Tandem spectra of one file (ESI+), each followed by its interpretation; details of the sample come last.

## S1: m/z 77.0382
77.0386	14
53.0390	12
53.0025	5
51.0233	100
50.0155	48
[M+H-H2O]+ of C6H6O; best candidate, uncertain: Phenol, Oc1ccccc1. Confidence 0.68. Eluted at 14.1 min.
Peak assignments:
  50.0155 C4H2+•
  51.0233 C4H3+
  77.0386 C6H5+ (precursor)
Structure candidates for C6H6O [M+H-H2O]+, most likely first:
  Phenol, Oc1ccccc1: 0.68
  none of these: 0.32

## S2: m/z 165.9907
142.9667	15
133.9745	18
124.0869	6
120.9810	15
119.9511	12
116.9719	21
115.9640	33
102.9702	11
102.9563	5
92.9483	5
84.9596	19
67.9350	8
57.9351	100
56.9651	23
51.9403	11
Reads as inorganic or metal-containing ion. Confidence 0.80. Eluted at 14.1 min.

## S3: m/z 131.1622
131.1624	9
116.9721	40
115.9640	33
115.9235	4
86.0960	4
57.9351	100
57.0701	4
Reads as inorganic or metal-containing ion. Confidence 0.80. Eluted at 14.1 min.

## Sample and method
Sample origin: Homo sapiens
Mass spectrometer: Q Exactive
Study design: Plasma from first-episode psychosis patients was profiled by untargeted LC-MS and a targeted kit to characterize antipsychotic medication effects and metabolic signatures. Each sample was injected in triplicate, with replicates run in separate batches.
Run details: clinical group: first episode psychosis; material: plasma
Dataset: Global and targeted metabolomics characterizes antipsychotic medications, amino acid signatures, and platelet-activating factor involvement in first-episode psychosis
